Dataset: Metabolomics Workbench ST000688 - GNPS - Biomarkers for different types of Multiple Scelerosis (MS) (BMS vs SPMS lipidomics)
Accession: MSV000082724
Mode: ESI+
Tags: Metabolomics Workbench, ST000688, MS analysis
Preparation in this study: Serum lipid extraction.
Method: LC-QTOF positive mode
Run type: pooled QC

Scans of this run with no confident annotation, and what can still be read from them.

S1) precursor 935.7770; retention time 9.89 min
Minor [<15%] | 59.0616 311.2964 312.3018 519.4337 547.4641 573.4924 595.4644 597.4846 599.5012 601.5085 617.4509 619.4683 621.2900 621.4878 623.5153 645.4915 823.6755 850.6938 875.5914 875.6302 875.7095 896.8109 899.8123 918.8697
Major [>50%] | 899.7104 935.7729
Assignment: Ion formula probably C59H103N2O6+. This ion alone may not settle the call.

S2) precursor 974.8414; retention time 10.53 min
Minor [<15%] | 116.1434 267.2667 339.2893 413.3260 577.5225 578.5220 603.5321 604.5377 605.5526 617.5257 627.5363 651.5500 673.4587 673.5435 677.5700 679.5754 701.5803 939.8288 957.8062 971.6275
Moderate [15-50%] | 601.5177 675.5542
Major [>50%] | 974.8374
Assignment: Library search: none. No confident formula. Neutral losses: NH3 to 957.8062. By mass alone: 116.1434 C7H18N+.

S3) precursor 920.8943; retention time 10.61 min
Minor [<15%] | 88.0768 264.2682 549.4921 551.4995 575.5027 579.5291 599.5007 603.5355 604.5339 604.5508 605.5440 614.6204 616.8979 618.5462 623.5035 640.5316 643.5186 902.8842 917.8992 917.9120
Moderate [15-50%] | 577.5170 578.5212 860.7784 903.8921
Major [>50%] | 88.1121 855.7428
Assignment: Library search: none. No confident formula. Neutral losses: H2O to 902.8842. By mass alone: 88.1121 C5H14N+.

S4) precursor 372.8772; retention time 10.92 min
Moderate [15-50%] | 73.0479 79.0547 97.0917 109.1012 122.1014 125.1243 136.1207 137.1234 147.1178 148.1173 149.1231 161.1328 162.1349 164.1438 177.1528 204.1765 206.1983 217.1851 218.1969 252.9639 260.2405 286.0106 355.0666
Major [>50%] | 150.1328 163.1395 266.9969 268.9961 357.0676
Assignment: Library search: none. No confident formula. By mass alone: 161.1328 C12H17+, 109.1012 C8H13+, 79.0547 C6H7+.

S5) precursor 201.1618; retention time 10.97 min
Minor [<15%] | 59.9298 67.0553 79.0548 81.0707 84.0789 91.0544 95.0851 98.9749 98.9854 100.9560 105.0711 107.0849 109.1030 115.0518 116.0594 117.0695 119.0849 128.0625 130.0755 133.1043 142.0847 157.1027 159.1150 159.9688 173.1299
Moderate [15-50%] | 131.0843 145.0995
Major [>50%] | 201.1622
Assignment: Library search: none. No confident formula. Neutral losses: C2H4 to 173.1299, C3H6 to 159.1150, C4H8 to 145.0995. By mass alone: 119.0849 C9H11+, 117.0695 C9H9+, 107.0849 C8H11+, 95.0851 C7H11+, 81.0707 C6H9+, 79.0548 C6H7+, 67.0553 C5H7+.

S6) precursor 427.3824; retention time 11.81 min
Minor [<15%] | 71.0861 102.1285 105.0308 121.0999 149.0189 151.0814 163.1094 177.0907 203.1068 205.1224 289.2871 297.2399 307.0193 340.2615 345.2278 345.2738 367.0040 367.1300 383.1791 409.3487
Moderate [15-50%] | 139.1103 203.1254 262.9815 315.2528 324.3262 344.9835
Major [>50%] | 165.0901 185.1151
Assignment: Ion formula C26H51O4+; adduct and structure open. A better scan would help confirm this.

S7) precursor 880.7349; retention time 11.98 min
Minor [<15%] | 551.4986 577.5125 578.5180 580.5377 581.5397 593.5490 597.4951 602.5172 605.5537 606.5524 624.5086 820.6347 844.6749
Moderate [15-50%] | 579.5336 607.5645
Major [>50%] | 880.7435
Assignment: Ion formula probably C56H98NO6+. (p = 0.73).
Assigned peaks: m/z 579.5336 C37H71O4+; m/z 607.5645 C39H75O4+; m/z 880.7435 C56H98NO6+ precursor
